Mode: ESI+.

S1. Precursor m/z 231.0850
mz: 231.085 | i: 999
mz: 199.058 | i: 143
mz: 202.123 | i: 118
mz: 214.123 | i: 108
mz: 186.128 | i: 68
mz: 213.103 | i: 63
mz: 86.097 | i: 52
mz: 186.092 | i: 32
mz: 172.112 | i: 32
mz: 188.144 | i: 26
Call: Precursor loses CH4O to 199.058. It comes off at 39 s.

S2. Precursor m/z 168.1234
mz: 89.060 | i: 999 | annotation: C4H9O2+ (piece *CCOCCO)
mz: 151.097 | i: 566 | annotation: C6H15O4+ loss of NH3
mz: 133.086 | i: 129
mz: 107.070 | i: 58 | annotation: C4H11O3+ (piece *OCCOCCO)
mz: 168.124 | i: 21 | annotation: C6H18NO4+ precursor
Call: [M+NH4]+ of C6H14O4, probably Triethylene glycol, OCCOCCOCCO. Class: Organooxygen compounds. It comes off at 42 s.
Possible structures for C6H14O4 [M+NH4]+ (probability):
Triethylene glycol, OCCOCCOCCO: 0.81
something else: 0.19

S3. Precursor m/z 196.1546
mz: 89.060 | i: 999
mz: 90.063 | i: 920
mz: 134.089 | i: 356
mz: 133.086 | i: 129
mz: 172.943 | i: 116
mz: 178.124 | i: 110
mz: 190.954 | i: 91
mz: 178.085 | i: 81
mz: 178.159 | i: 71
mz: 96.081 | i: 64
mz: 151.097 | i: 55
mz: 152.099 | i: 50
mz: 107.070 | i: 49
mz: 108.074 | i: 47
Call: Best ion formula, uncertain: C8H22NO4+. It comes off at 44 s.

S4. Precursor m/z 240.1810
mz: 195.123 | i: 999 | annotation: C8H19O5+ loss of C2H7N
mz: 89.060 | i: 878 | annotation: C4H9O2+ loss of C6H17NO3
mz: 133.086 | i: 424
mz: 90.063 | i: 247
mz: 134.089 | i: 164
mz: 222.148 | i: 71
mz: 151.097 | i: 69 | annotation: C6H15O4+ (piece *OCCOCCOCCO)
mz: 177.113 | i: 65 | annotation: C8H17O4+ loss of C2H9NO
mz: 159.082 | i: 61
mz: 107.070 | i: 47 | annotation: C4H11O3+ (piece *OCCOCCO)
mz: 117.055 | i: 45 | annotation: C5H9O3+ loss of C5H17NO2
mz: 222.184 | i: 42
mz: 84.081 | i: 41
mz: 96.081 | i: 41
Call: [M+NH4]+ of C10H22O5, probably 3,6,9,12-Tetraoxatetradecan-1-ol, CCOCCOCCOCCOCCO. Class: Organooxygen compounds. It comes off at 44 s.
Possible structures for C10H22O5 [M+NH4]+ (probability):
3,6,9,12-Tetraoxatetradecan-1-ol, CCOCCOCCOCCOCCO: 0.71
something else: 0.29

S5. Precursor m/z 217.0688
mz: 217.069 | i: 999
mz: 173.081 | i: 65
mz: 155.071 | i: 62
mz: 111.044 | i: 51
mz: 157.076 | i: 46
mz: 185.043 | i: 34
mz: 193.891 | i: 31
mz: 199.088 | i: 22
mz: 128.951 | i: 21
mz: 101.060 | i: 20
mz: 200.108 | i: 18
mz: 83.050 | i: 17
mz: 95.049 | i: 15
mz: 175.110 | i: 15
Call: The ion is C7H14NaO6+. This scan alone may not settle the call. It comes off at 46 s.

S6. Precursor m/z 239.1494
mz: 89.060 | i: 999 | annotation: C4H9O2+ (piece *CCOCCO)
mz: 133.086 | i: 469
mz: 221.131 | i: 37
mz: 177.114 | i: 37
mz: 151.097 | i: 32
mz: 195.124 | i: 23
Call: [M+H]+ of C10H22O6, probably pentaethylene glycol, OCCOCCOCCOCCOCCO. Class: Organooxygen compounds. It comes off at 47 s.
Possible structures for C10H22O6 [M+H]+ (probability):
pentaethylene glycol, OCCOCCOCCOCCOCCO: 0.84
something else: 0.16

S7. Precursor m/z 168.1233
mz: 89.060 | i: 999 | annotation: C4H9O2+ (piece *CCOCCO)
mz: 151.097 | i: 546 | annotation: C6H15O4+ loss of NH3
mz: 133.086 | i: 130
mz: 126.055 | i: 58
mz: 136.076 | i: 56
mz: 107.070 | i: 54 | annotation: C4H11O3+ (piece *OCCOCCO)
mz: 150.092 | i: 40
mz: 144.998 | i: 34
mz: 138.055 | i: 24
Call: [M+NH4]+ of C6H14O4, probably Triethylene glycol, OCCOCCOCCO. It comes off at 48 s.
Possible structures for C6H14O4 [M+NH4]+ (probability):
Triethylene glycol, OCCOCCOCCO: 0.81
something else: 0.19

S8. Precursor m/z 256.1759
mz: 89.060 | i: 999 | annotation: C4H9O2+ (piece *CCOCCO)
mz: 239.149 | i: 882 | annotation: C10H23O6+ loss of NH3
mz: 133.086 | i: 739
mz: 97.029 | i: 250 | annotation: C5H5O2+ loss of C5H21NO4
mz: 159.083 | i: 206
mz: 115.056 | i: 179
mz: 159.065 | i: 106
mz: 177.112 | i: 100 | annotation: C8H17O4+ (piece *CCOCCOCCOCCO)
mz: 171.066 | i: 79
mz: 203.109 | i: 78
mz: 111.044 | i: 67 | annotation: C6H7O2+ loss of C4H19NO4
mz: 203.090 | i: 63
mz: 151.097 | i: 57 | annotation: C6H15O4+ (piece *OCCOCCOCCO)
mz: 195.123 | i: 54 | annotation: C8H19O5+ (piece *OCCOCCOCCOCCO)
Call: [M+NH4]+ of C10H22O6, probably pentaethylene glycol, OCCOCCOCCOCCOCCO. It comes off at 48 s.
Possible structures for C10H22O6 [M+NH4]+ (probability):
pentaethylene glycol, OCCOCCOCCOCCOCCO: 0.87
something else: 0.13

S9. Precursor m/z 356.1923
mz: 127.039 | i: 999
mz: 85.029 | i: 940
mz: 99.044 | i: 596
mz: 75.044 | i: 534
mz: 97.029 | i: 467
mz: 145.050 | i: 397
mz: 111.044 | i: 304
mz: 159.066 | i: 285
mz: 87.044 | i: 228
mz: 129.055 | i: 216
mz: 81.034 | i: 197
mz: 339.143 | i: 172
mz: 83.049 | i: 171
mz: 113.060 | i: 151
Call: Low-mass fragments fit 145.050 C6H9O4+, 129.055 C6H9O3+, 127.039 C6H7O3+, 113.060 C6H9O2+, 111.044 C6H7O2+, 99.044 C5H7O2+, 97.029 C5H5O2+, 87.044 C4H7O2+, 85.029 C4H5O2+, 83.049 C5H7O+, 81.034 C5H5O+, 75.044 C3H7O2+. It comes off at 48 s.

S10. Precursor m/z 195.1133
mz: 195.113 | i: 999 | annotation: C10H15N2O2+ precursor
mz: 89.060 | i: 607
mz: 133.086 | i: 165
mz: 177.102 | i: 65 | annotation: C10H13N2O+ loss of H2O
mz: 153.102 | i: 60 | annotation: C8H13N2O+ loss of C2H2O
mz: 138.066 | i: 42
mz: 107.070 | i: 31
mz: 154.086 | i: 30 | annotation: C8H12NO2+ loss of C2H3N
mz: 151.097 | i: 28
mz: 159.082 | i: 23
mz: 128.042 | i: 21
mz: 115.056 | i: 19
mz: 163.039 | i: 18
mz: 135.092 | i: 14
Call: C10H15N2O2+; most likely C10H14N2O2 as [M+H]+. No structure assigned. It comes off at 49 s.
Possible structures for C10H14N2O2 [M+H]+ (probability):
O=C1C2CCCN2C(=O)C2CCCN12: 0.11
Laccarin, CC(O)=C1C(O)=NC2C1=NCCC2C: 0.04
something else: 0.85

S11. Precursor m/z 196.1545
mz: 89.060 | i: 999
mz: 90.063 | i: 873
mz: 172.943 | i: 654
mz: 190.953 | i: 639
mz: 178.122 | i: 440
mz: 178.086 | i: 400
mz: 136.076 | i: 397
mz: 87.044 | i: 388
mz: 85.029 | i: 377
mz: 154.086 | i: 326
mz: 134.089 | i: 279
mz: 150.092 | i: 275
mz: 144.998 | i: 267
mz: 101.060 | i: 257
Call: Best ion formula, uncertain: C8H22NO4+. This scan alone may not settle the call. It comes off at 51 s.

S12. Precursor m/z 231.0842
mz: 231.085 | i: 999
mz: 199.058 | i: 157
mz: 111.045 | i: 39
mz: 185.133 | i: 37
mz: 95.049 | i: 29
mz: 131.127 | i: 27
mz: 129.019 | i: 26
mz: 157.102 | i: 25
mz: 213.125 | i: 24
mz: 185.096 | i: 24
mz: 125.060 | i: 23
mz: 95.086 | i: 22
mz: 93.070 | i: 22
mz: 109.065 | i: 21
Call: Precursor loses CH4O to 199.058. Low-mass fragments fit 95.049 C6H7O+, 93.070 C7H9+. It comes off at 51 s.

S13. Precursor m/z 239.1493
mz: 89.060 | i: 999 | annotation: C4H9O2+ loss of C6H14O4
mz: 133.086 | i: 510
mz: 163.076 | i: 210
mz: 105.033 | i: 153 | annotation: C7H5O+ loss of C3H18O5
mz: 179.106 | i: 115
mz: 161.096 | i: 107
mz: 133.102 | i: 92
mz: 107.086 | i: 84 | annotation: C8H11+ loss of C2H12O6
mz: 175.112 | i: 84
mz: 193.123 | i: 82
mz: 221.117 | i: 71
mz: 123.080 | i: 70 | annotation: C8H11O+ loss of C2H12O5
mz: 151.112 | i: 66
mz: 83.049 | i: 65 | annotation: C5H7O+ loss of C5H16O5
Call: Best ion formula, uncertain: C10H23O6+. It comes off at 53 s.
Possible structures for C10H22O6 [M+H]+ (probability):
pentaethylene glycol, OCCOCCOCCOCCOCCO: 0.43
something else: 0.57

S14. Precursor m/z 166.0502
mz: 166.050 | i: 999 | annotation: C8H8NO3+ precursor
mz: 148.039 | i: 103 | annotation: C8H6NO2+ loss of H2O
mz: 148.076 | i: 76
mz: 138.055 | i: 28 | annotation: C7H8NO2+ loss of CO
mz: 121.065 | i: 20
mz: 120.081 | i: 16
mz: 87.044 | i: 9
mz: 113.060 | i: 9
mz: 124.076 | i: 6
mz: 131.070 | i: 6
mz: 138.091 | i: 5
Call: Best ion formula, uncertain: C8H8NO3+. It comes off at 55 s.
Possible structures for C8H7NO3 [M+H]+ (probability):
Noradrenochrome oxidised, O=C1C=C2C(=NCC2O)CC1=O: 0.13
Formylanthranilic acid, O=CNc1ccccc1C(=O)O: 0.05
something else: 0.82

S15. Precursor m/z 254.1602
mz: 127.039 | i: 999 | annotation: C6H7O3+ loss of C4H17NO3
mz: 109.029 | i: 841 | annotation: C6H5O2+ loss of C4H19NO4
mz: 149.023 | i: 679
mz: 236.131 | i: 613
mz: 141.055 | i: 579 | annotation: C7H9O3+ loss of C3H15NO3
mz: 87.044 | i: 554 | annotation: C4H7O2+ loss of C6H17NO4
mz: 101.023 | i: 540 | annotation: C4H5O3+ loss of C6H19NO3
mz: 99.044 | i: 520 | annotation: C5H7O2+ loss of C5H17NO4
mz: 195.113 | i: 485
mz: 223.108 | i: 466
mz: 96.081 | i: 457
mz: 236.166 | i: 409
mz: 81.034 | i: 401 | annotation: C5H5O+ loss of C5H19NO5
mz: 236.092 | i: 387
Call: The ion is C10H24NO6+. This scan alone may not settle the call. It comes off at 56 s.

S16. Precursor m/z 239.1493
mz: 89.060 | i: 999 | annotation: C4H9O2+ (piece *CCOCCO)
mz: 133.086 | i: 458
mz: 239.146 | i: 186
mz: 151.097 | i: 32
mz: 177.113 | i: 32
mz: 195.123 | i: 31
mz: 163.076 | i: 23
mz: 221.131 | i: 23
mz: 105.034 | i: 21
mz: 107.070 | i: 20
Call: [M+H]+ of C10H22O6, probably pentaethylene glycol, OCCOCCOCCOCCOCCO. Class: Organooxygen compounds. It comes off at 59 s.
Possible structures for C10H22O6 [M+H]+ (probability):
pentaethylene glycol, OCCOCCOCCOCCOCCO: 0.84
something else: 0.16

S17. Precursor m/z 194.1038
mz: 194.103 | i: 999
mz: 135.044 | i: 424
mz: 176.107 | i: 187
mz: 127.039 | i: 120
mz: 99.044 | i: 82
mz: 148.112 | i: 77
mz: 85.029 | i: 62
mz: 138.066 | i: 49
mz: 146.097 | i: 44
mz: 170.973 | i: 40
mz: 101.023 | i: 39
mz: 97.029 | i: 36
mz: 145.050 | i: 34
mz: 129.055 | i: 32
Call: Best ion formula, uncertain: C8H12N5O+. This spectrum alone may not be enough to confirm it. It comes off at 59 s.

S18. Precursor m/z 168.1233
mz: 89.060 | i: 999 | annotation: C4H9O2+ (piece *CCOCCO)
mz: 151.097 | i: 594 | annotation: C6H15O4+ loss of NH3
mz: 133.086 | i: 141
mz: 107.070 | i: 54 | annotation: C4H11O3+ (piece *OCCOCCO)
Call: [M+NH4]+ of C6H14O4, probably Triethylene glycol, OCCOCCOCCO. It comes off at 60 s.
Possible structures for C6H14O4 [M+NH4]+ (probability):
Triethylene glycol, OCCOCCOCCO: 0.81
something else: 0.19

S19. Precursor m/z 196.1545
mz: 89.060 | i: 999 | annotation: C4H9O2+ loss of C4H13NO2
mz: 90.063 | i: 674
mz: 151.097 | i: 311 | annotation: C6H15O4+ loss of C2H7N
mz: 134.089 | i: 251
mz: 101.060 | i: 153 | annotation: C5H9O2+ loss of C3H13NO2
mz: 133.086 | i: 117
mz: 178.122 | i: 99
mz: 178.084 | i: 98
mz: 154.107 | i: 80
mz: 107.070 | i: 56 | annotation: C4H11O3+ loss of C4H11NO
mz: 150.092 | i: 53
mz: 99.044 | i: 51 | annotation: C5H7O2+ loss of C3H15NO2
mz: 178.098 | i: 50
mz: 87.044 | i: 50 | annotation: C4H7O2+ loss of C4H15NO2
Call: Best ion formula, uncertain: C8H22NO4+. It comes off at 63 s.
Possible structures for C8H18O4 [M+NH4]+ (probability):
2-[2-(2-Ethoxyethoxy)ethoxy]ethanol, CCOCCOCCOCCO: 0.34
something else: 0.66

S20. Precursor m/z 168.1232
mz: 89.060 | i: 999 | annotation: C4H9O2+ (piece *CCOCCO)
mz: 151.097 | i: 590 | annotation: C6H15O4+ loss of NH3
mz: 133.086 | i: 136
mz: 107.070 | i: 54 | annotation: C4H11O3+ (piece *OCCOCCO)
Call: [M+NH4]+ of C6H14O4, probably Triethylene glycol, OCCOCCOCCO. It comes off at 66 s.
Possible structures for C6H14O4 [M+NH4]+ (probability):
Triethylene glycol, OCCOCCOCCO: 0.81
something else: 0.19

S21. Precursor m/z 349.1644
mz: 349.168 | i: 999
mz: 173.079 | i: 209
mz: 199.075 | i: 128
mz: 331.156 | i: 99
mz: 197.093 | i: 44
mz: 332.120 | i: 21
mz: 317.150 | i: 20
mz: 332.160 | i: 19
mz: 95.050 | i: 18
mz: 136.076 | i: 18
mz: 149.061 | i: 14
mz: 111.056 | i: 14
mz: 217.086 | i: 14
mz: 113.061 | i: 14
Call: Low-mass fragments fit 136.076 C8H10NO+. It comes off at 66 s.

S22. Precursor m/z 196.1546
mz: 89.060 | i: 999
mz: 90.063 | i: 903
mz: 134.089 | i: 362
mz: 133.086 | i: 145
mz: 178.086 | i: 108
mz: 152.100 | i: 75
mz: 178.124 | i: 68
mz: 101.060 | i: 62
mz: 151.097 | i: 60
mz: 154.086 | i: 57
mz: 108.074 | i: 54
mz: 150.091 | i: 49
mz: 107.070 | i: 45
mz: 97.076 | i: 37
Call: Best ion formula, uncertain: C8H22NO4+. It comes off at 69 s.

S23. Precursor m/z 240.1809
mz: 195.123 | i: 999 | annotation: C8H19O5+ loss of C2H7N
mz: 89.060 | i: 525 | annotation: C4H9O2+ loss of C6H17NO3
mz: 133.086 | i: 323
mz: 151.097 | i: 64 | annotation: C6H15O4+ (piece *OCCOCCOCCO)
mz: 177.112 | i: 59 | annotation: C8H17O4+ loss of C2H9NO
mz: 90.063 | i: 54
mz: 107.070 | i: 43 | annotation: C4H11O3+ (piece *OCCOCCO)
mz: 134.089 | i: 34
mz: 117.055 | i: 29
mz: 222.148 | i: 26
mz: 208.132 | i: 25
mz: 222.111 | i: 22
Call: [M+NH4]+ of C10H22O5, probably 3,6,9,12-Tetraoxatetradecan-1-ol, CCOCCOCCOCCOCCO. Class: Organooxygen compounds. It comes off at 70 s.
Possible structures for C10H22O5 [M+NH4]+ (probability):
3,6,9,12-Tetraoxatetradecan-1-ol, CCOCCOCCOCCOCCO: 0.73
something else: 0.27

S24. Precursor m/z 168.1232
mz: 89.060 | i: 999 | annotation: C4H9O2+ (piece *CCOCCO)
mz: 151.097 | i: 578 | annotation: C6H15O4+ loss of NH3
mz: 133.086 | i: 123
mz: 126.055 | i: 77
mz: 150.092 | i: 66
mz: 107.070 | i: 54 | annotation: C4H11O3+ (piece *OCCOCCO)
mz: 84.960 | i: 41
mz: 136.076 | i: 37
Call: [M+NH4]+ of C6H14O4, probably Triethylene glycol, OCCOCCOCCO. Class: Organooxygen compounds. It comes off at 72 s.
Possible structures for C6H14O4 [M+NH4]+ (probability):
Triethylene glycol, OCCOCCOCCO: 0.81
something else: 0.19

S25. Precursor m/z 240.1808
mz: 195.123 | i: 999 | annotation: C8H19O5+ loss of C2H7N
mz: 89.060 | i: 491 | annotation: C4H9O2+ loss of C6H17NO3
mz: 133.086 | i: 301
mz: 177.112 | i: 68 | annotation: C8H17O4+ loss of C2H9NO
mz: 151.097 | i: 52 | annotation: C6H15O4+ (piece *OCCOCCOCCO)
mz: 107.070 | i: 39
mz: 90.063 | i: 22
Call: [M+NH4]+ of C10H22O5, probably 3,6,9,12-Tetraoxatetradecan-1-ol, CCOCCOCCOCCOCCO. Class: Organooxygen compounds. It comes off at 75 s.
Possible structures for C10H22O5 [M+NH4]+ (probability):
3,6,9,12-Tetraoxatetradecan-1-ol, CCOCCOCCOCCOCCO: 0.73
something else: 0.27

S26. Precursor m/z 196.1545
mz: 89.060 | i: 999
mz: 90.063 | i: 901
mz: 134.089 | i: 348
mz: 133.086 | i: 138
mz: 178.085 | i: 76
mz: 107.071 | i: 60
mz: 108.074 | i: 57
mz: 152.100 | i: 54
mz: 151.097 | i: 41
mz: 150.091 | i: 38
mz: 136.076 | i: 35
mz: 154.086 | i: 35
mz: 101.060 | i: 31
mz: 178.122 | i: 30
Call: Best ion formula, uncertain: C8H22NO4+. It comes off at 75 s.

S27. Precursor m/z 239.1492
mz: 89.060 | i: 999 | annotation: C4H9O2+ (piece *CCOCCO)
mz: 133.086 | i: 447
mz: 221.131 | i: 43
mz: 177.113 | i: 38
mz: 151.097 | i: 36
mz: 163.076 | i: 27
mz: 195.123 | i: 27
mz: 88.040 | i: 26
mz: 105.034 | i: 23
mz: 87.044 | i: 20
Call: [M+H]+ of C10H22O6, probably pentaethylene glycol, OCCOCCOCCOCCOCCO. Class: Organooxygen compounds. It comes off at 77 s.
Possible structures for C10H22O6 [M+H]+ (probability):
pentaethylene glycol, OCCOCCOCCOCCOCCO: 0.84
something else: 0.16

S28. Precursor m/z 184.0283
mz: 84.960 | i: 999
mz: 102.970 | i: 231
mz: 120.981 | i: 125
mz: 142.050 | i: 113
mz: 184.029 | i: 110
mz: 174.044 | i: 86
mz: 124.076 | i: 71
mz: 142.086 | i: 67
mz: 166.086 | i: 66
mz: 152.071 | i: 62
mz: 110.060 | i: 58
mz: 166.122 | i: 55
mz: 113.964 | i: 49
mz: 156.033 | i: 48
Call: Unassigned. It comes off at 78 s.

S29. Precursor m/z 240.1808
mz: 195.123 | i: 999 | annotation: C8H19O5+ loss of C2H7N
mz: 89.060 | i: 478 | annotation: C4H9O2+ loss of C6H17NO3
mz: 133.086 | i: 304
mz: 177.112 | i: 61 | annotation: C8H17O4+ loss of C2H9NO
mz: 151.097 | i: 56 | annotation: C6H15O4+ (piece *OCCOCCOCCO)
mz: 107.070 | i: 44 | annotation: C4H11O3+ (piece *OCCOCCO)
Call: [M+NH4]+ of C10H22O5, probably 3,6,9,12-Tetraoxatetradecan-1-ol, CCOCCOCCOCCOCCO. Class: Organooxygen compounds. It comes off at 80 s.
Possible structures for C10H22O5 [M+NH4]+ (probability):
3,6,9,12-Tetraoxatetradecan-1-ol, CCOCCOCCOCCOCCO: 0.73
something else: 0.27

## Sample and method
Source given for the study: environmental samples
Acquired on: Q Exactive
Study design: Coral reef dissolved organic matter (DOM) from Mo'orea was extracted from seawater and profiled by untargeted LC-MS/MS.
Material: seawater DOM (PPL extract)
Method: Q Exactive LC-MS/MS, PPL extract
Setting: coral reef, Mo'orea
Dataset: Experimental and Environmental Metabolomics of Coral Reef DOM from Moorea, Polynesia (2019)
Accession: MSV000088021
